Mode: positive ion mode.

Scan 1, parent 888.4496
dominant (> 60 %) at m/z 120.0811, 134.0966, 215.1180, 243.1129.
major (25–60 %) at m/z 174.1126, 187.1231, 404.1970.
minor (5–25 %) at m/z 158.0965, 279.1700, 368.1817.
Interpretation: Best ion formula, uncertain: C46H62N7O11+. Class: Peptidomimetics. Eluted at 5.7 min.
Peak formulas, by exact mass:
  120.0811 = C8H10N+
  134.0966 = C9H12N+
  158.0965 = C11H12N+
  174.1126 = C8H16NO3+
  187.1231 = C12H15N2+
  215.1180 = C13H15N2O+
  243.1129 = C14H15N2O2+
  279.1700 = C13H21N5O2+•

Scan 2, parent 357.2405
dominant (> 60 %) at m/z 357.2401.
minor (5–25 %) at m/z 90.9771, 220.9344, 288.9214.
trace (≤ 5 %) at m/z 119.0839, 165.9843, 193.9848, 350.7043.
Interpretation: Best ion formula, uncertain: C21H34NaO3+. This ion alone may not settle the call. Eluted at 7.7 min.

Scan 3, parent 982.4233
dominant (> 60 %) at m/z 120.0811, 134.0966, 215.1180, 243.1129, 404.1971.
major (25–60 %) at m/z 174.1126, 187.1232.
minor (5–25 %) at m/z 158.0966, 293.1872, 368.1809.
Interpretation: No confident formula. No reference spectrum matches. Eluted at 6.0 min.

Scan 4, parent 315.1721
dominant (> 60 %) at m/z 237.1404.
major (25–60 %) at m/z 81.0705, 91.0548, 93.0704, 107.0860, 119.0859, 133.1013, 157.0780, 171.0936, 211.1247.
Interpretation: Candidate ion formulas, none certain: C16H28O4P+ (96% of fragment height). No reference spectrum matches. Eluted at 6.5 min.

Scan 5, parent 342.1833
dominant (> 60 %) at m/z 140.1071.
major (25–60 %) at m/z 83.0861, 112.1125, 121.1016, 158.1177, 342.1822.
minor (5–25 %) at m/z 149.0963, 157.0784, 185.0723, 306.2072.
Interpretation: Candidate ion formulas, none certain: C17H29NO4P+ (91% of fragment height). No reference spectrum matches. Eluted at 6.5 min.

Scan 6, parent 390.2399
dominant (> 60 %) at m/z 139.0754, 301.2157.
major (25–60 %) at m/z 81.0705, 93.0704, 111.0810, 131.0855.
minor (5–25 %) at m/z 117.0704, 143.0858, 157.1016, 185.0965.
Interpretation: No confident formula. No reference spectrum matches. Eluted at 5.5 min.

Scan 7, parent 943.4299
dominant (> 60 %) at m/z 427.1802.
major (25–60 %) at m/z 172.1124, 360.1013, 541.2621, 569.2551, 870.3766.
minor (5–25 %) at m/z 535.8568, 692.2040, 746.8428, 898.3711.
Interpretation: No confident formula. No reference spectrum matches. Eluted at 7.3 min.

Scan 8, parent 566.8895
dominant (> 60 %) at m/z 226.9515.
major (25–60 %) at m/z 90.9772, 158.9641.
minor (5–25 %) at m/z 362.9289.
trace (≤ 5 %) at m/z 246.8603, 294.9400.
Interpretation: Likely inorganic or metal-containing ion. Eluted at 8.0 min.

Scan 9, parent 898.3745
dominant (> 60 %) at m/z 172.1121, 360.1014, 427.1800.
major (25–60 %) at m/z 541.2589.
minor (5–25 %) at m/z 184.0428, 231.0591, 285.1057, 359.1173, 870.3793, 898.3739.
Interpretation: No confident formula. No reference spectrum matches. Eluted at 6.2 min.

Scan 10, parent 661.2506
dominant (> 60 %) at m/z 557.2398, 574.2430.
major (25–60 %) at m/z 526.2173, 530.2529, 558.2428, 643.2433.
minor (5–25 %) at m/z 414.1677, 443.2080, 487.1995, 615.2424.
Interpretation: Best ion formula, uncertain: C34H37N4O10+. Eluted at 7.4 min.

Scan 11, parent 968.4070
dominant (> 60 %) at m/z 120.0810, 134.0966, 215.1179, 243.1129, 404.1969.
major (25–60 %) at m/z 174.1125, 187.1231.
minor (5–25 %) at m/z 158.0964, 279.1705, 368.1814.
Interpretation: No confident formula. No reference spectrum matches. Eluted at 5.7 min.

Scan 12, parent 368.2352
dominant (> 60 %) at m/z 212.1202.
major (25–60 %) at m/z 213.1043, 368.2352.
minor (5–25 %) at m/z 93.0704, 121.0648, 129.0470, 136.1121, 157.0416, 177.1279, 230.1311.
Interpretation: Candidate ion formulas, none certain: C20H35NO3P+ (95% of fragment height). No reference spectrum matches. Eluted at 6.5 min.

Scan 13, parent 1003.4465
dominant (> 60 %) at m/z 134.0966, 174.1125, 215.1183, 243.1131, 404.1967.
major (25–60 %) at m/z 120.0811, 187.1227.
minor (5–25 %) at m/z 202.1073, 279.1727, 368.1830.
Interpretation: No confident formula. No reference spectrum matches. Eluted at 5.8 min.

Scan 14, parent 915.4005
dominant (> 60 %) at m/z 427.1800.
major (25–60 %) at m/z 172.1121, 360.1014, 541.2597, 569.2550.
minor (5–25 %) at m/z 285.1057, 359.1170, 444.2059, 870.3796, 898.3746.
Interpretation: Precursor loses CH3NO to 870.3796. No confident formula. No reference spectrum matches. Eluted at 7.3 min.

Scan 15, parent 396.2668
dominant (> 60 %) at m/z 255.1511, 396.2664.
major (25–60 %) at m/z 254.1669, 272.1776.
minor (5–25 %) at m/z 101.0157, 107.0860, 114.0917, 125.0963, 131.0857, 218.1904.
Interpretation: Tentatively 1E-pitiamide B, CCCC=CCCC(=O)NCCC(C)CC(=O)CCCCCC=CC=CCl (C23H38ClNO2, [M+H]+). Class: Fatty Acyls. Eluted at 7.6 min.
Ranked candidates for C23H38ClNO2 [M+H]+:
  1E-pitiamide B, CCCC=CCCC(=O)NCCC(C)CC(=O)CCCCCC=CC=CCl 0.66
  something else 0.34
Peak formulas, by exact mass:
  101.0157 = C5H6Cl+
  107.0860 = C8H11+
  114.0917 = C6H12NO+
  125.0963 = C8H13O+
  131.0857 = C10H11+
  218.1904 = C15H24N+ loss of C8H15ClO2
  255.1511 = C15H24ClO+ loss of C8H15NO
  272.1776 = C15H27ClNO+ loss of C8H12O
  396.2664 = C23H39ClNO2+ precursor

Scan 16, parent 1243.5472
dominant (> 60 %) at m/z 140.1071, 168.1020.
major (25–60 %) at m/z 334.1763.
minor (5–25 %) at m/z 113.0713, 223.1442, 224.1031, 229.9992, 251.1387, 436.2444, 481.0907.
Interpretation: No confident formula. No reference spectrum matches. Eluted at 4.8 min.

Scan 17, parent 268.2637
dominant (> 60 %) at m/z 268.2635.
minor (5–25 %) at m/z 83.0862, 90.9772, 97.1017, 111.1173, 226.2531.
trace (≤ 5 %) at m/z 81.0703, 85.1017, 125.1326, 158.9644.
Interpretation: C17H34NO+; most likely C17H33NO as [M+H]+. No structure assigned. Eluted at 7.6 min.
Ranked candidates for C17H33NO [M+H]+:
  N-[(E)-pentadec-2-enyl]acetamide, CCCCCCCCCCCCC=CCNC(C)=O 0.30
  something else 0.70
Peak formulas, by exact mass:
  81.0703 = C6H9+ loss of C11H25NO
  83.0862 = C6H11+ loss of C11H23NO
  85.1017 = C6H13+ loss of C11H21NO
  97.1017 = C7H13+ loss of C10H21NO
  111.1173 = C8H15+ loss of C9H19NO
  125.1326 = C9H17+ loss of C8H17NO
  226.2531 = C15H32N+ loss of C2H2O
  268.2635 = C17H34NO+ precursor

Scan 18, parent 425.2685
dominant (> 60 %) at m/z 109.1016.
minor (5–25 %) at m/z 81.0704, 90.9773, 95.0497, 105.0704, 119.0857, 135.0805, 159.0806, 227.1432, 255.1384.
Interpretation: [M+H]+ of C27H36O4; a weak lead is Apo-10a(2)-fucoxanthinal, CC(C=CC=O)=CC=CC=C(C)C=CC=C(C)C(=O)CC12OC1(C)CC(O)CC2(C)C or something close to it. Class: Prenol lipids. Eluted at 5.8 min.
Ranked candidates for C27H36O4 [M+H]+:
  Apo-10a(2)-fucoxanthinal, CC(C=CC=O)=CC=CC=C(C)C=CC=C(C)C(=O)CC12OC1(C)CC(O)CC2(C)C 0.40
  CC(C=CC=O)=CC=CC=C(C)C=CC=C(C)C(=O)CC(=O)C1(C)CC(O)CC1(C)C (in silico) 0.05
  something else 0.55
Peak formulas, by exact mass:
  81.0704 = C6H9+
  95.0497 = C6H7O+
  105.0704 = C8H9+
  109.1016 = C8H13+
  119.0857 = C9H11+
  135.0805 = C9H11O+
  159.0806 = C11H11O+
  227.1432 = C16H19O+ loss of C11H18O3
  255.1384 = C17H19O2+ loss of C10H18O2

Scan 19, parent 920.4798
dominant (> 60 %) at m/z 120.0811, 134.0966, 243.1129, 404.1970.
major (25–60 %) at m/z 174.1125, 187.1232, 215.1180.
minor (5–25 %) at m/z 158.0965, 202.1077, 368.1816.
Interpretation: No confident formula. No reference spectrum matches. Eluted at 6.0 min.

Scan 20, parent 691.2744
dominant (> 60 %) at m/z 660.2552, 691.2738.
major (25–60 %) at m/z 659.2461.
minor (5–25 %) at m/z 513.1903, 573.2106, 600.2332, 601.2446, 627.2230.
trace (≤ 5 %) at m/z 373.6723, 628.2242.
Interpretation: Ion formula C37H40N4NaO8+; adduct and structure open. This ion alone may not settle the call. Eluted at 8.0 min.

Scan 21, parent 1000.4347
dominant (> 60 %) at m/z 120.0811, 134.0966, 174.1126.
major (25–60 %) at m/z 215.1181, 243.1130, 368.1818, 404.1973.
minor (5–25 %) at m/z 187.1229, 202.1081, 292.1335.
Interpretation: No confident formula. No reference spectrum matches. Eluted at 6.0 min.

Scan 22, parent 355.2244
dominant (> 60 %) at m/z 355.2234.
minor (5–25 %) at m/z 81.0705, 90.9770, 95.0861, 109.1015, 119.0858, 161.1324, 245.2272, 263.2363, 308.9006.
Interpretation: Candidate ion formulas, none certain: C21H32NaO3+ (65% of fragment height). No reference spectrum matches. Eluted at 7.9 min.

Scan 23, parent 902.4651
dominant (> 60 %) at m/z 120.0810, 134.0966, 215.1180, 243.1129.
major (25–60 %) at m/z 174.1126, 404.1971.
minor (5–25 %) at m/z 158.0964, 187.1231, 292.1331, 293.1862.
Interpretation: No confident formula. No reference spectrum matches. Eluted at 6.0 min.

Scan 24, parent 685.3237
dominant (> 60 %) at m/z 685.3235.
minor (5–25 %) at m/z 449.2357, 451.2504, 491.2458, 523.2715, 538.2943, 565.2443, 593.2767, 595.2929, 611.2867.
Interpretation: Precursor loses C6H10O5 to 523.2715. No confident formula. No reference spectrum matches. Eluted at 8.2 min.

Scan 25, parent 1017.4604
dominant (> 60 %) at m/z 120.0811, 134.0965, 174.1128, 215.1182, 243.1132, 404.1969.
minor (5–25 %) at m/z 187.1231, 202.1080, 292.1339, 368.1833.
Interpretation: No confident formula. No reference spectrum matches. Eluted at 6.0 min.

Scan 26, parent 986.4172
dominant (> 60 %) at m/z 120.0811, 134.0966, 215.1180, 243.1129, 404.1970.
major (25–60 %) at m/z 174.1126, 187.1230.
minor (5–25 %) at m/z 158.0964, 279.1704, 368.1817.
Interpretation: No confident formula. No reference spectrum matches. Eluted at 5.7 min.

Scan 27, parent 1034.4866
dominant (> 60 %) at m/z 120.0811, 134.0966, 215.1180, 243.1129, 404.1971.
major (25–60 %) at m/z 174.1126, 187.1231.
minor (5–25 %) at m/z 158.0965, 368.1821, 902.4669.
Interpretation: No confident formula. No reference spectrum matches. Eluted at 6.0 min.

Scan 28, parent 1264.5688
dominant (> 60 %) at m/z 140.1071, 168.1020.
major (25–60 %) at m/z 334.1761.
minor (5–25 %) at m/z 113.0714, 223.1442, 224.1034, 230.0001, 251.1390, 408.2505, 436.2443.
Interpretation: No confident formula. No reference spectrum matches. Eluted at 4.7 min.

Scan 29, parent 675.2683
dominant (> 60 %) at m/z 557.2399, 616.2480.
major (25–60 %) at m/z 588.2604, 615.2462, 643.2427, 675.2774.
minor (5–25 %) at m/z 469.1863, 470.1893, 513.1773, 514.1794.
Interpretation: Best ion formula, uncertain: C35H39N4O10+. Eluted at 8.1 min.

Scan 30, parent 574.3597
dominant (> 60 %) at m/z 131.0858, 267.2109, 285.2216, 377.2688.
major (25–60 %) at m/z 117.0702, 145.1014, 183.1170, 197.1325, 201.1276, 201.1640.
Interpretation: Candidate ion formulas, none certain: C29H52NO10+ (100% of fragment height). Assuming C29H52NO10+: assigned ions: 377.2688 C23H37O4+, 285.2216 C20H29O+, 267.2109 C20H27+, 201.1640 C15H21+, 201.1276 C14H17O+, 197.1325 C15H17+, 183.1170 C14H15+, 145.1014 C11H13+, 131.0858 C10H11+, 117.0702 C9H9+. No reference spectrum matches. Eluted at 5.1 min.

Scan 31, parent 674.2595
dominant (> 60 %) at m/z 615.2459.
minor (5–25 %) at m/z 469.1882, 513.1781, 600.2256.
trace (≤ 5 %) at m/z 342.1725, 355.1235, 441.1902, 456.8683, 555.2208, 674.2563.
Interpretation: Candidate ion formulas, none certain: C35H41NNaO11+ (92% of fragment height). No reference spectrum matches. Eluted at 8.1 min.

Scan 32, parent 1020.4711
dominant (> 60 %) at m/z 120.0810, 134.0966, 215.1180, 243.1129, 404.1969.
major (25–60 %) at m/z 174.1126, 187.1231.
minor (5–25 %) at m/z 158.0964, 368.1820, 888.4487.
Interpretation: No confident formula. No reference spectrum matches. Eluted at 5.7 min.

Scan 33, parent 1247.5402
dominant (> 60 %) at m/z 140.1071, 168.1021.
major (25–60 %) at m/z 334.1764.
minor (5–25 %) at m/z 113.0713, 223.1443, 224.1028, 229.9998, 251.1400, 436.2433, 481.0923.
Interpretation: No confident formula. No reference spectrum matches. Eluted at 4.7 min.

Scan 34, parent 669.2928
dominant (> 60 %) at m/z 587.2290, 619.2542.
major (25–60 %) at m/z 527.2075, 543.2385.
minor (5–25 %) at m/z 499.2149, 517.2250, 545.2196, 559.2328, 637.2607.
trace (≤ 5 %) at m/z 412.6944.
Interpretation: Best ion formula, uncertain: C37H41N4O8+. Class: Tetrapyrroles and derivatives. Eluted at 8.0 min.
Peak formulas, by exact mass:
  499.2149 = C31H31O6+ loss of C6H10N4O2
  527.2075 = C32H31O7+ loss of C5H10N4O
  545.2196 = C32H33O8+ loss of C5H8N4

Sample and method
Organism: Stachytarpheta cayennensis
MS platform: Q Exactive
Latitude and longitude as deposited: 21.65 N, 158.07 W
Material: plant
Extract: methanol-water (4:1)
Method: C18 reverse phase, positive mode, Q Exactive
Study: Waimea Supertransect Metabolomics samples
